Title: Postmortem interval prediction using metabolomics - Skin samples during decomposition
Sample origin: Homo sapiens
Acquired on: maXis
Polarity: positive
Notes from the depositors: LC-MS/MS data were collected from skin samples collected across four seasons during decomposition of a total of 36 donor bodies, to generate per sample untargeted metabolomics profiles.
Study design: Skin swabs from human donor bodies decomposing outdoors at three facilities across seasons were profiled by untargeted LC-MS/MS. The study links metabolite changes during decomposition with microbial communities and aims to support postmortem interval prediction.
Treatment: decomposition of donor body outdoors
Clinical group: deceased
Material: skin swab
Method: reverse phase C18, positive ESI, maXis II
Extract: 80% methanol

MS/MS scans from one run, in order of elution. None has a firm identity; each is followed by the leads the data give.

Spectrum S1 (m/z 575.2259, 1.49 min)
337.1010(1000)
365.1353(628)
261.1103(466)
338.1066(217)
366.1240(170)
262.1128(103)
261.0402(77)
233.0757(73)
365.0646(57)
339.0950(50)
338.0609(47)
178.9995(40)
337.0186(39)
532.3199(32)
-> C31H36NaO9+; most likely C31H36O9 as [M+Na]+. No structure assigned. Some main peaks are unassigned, so the spectrum may be mixed.

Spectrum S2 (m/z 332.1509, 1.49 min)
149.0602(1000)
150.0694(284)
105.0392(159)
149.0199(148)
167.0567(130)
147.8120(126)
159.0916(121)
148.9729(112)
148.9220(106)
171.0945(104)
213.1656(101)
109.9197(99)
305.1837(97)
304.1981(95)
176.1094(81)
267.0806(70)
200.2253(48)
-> Ion formula C18H22NO5+; adduct and structure open. A better scan would help confirm this. Estimated probability 0.97.
Peak assignments: 213.1656: C16H21+; 149.0602: C9H9O2+

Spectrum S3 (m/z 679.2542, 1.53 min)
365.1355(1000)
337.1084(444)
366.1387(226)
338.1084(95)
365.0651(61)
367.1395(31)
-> Candidate ion formulas, none certain: C31H44NaO15+ 0.10.

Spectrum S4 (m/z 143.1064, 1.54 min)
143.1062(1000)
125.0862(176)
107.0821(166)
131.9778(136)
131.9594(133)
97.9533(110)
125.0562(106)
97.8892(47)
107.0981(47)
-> Tentative composition C8H15O2+.

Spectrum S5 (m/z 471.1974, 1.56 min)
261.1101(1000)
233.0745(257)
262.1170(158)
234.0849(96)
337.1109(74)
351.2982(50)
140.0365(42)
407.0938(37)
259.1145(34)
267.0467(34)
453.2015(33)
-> C24H32NaO8+; most likely C24H32O8 as [M+Na]+. No structure assigned. Estimated probability 0.80.

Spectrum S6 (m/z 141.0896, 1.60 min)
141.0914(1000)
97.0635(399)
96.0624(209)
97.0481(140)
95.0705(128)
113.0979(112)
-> C8H13O2+; most likely C8H12O2 as [M+H]+. No structure assigned. A better scan would help confirm this. Estimated probability 0.84.
Peak assignments: 141.0914: C8H13O2+ precursor; 113.0979: C7H13O+ (CO lost); 97.0635: C6H9O+ (C2H4O lost)
Ranked candidates for C8H12O2 [M+H]+: 0.18 3-hydroxy-2,4,4-trimethylcyclopent-2-en-1-one, CC1=C(O)C(C)(C)CC1=O; 0.14 3-ethyl-2-hydroxy-4-methylcyclopent-2-en-1-one, CCC1=C(O)C(=O)CC1C; 0.07 5-ethyl-2-hydroxy-3-methylcyclopent-2-en-1-one, CCC1CC(C)=C(O)C1=O; 0.61 other

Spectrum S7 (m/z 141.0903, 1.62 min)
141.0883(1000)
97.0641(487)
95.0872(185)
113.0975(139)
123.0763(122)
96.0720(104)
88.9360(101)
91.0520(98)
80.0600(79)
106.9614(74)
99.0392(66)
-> Candidate ion formulas, none certain: C8H13O2+ 0.86. Assuming C8H13O2+: peaks explained: 113.0975 C7H13O+, 97.0641 C6H9O+, 95.0872 C7H11+.

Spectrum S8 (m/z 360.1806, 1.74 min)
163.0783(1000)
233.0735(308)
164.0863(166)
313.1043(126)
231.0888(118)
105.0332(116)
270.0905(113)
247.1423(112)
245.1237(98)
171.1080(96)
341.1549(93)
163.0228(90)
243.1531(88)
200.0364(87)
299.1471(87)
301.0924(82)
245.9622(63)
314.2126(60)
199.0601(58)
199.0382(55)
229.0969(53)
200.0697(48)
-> Ion formula C20H26NO5+; adduct and structure open. A better scan would help confirm this. Some main peaks are unassigned, so the spectrum may be mixed.

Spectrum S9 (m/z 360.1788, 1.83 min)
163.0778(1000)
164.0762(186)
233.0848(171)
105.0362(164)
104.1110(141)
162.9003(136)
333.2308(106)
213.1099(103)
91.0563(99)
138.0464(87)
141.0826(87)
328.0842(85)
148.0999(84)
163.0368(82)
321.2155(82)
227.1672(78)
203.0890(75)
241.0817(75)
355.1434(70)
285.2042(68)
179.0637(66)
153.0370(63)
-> Ion formula C20H26NO5+; adduct and structure open. A better scan would help confirm this. Some main peaks are unassigned, so the spectrum may be mixed.

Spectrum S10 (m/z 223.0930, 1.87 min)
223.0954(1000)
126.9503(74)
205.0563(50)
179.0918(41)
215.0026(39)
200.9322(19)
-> Tentative composition C10H16NaO4+. A better scan would help confirm this.

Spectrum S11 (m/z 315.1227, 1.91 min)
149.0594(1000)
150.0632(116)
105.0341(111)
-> Likely Diethylene glycol dibenzoate, O=C(OCCOCCOC(=O)c1ccccc1)c1ccccc1 (C18H18O5, [M+H]+). Estimated probability 0.83.
Peak assignments: 149.0594: C9H9O2+; 105.0341: C7H5O+ benzoyl
Ranked candidates for C18H18O5 [M+H]+: 0.83 Diethylene glycol dibenzoate, O=C(OCCOCCOC(=O)c1ccccc1)c1ccccc1; 0.17 other

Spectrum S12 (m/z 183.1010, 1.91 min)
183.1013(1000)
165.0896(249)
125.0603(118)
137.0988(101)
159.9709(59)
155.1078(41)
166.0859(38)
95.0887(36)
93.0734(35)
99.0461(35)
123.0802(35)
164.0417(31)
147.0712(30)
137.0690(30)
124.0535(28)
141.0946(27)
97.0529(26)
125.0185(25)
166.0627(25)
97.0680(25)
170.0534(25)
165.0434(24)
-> Ion formula C10H15O3+; adduct and structure open. A better scan would help confirm this.

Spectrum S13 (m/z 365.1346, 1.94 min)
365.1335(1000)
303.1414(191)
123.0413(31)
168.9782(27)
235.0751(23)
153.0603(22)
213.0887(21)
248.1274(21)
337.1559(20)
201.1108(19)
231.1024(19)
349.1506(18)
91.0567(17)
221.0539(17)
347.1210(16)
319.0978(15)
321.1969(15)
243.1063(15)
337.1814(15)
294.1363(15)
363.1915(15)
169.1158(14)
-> Tentative composition C20H22NaO5+. Another ion of the same compound would help confirm this.

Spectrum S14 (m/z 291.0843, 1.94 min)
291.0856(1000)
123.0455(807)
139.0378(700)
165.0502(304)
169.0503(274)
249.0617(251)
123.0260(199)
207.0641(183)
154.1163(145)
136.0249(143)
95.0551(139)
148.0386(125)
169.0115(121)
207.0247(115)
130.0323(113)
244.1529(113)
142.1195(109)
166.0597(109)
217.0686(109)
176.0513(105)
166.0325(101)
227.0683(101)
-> Tentatively epicatechin, Oc1cc(O)c2c(c1)OC(c1ccc(O)c(O)c1)C(O)C2 (C15H14O6, [M+H]+).

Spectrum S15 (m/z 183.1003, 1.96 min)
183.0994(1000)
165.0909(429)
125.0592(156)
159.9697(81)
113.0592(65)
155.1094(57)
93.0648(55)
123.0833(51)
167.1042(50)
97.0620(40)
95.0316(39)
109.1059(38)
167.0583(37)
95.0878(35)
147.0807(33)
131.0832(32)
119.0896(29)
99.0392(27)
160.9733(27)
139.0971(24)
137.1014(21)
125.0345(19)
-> C10H15O3+; most likely C10H14O3 as [M+H]+. No structure assigned. A better scan would help confirm this. Estimated probability 0.81.
Peak assignments: 165.0909: C10H13O2+ (H2O lost); 147.0807: C10H11O+ (2 H2O lost); 125.0592: C7H9O2+ (C3H6O lost); 113.0592: C6H9O2+ (C4H6O lost)
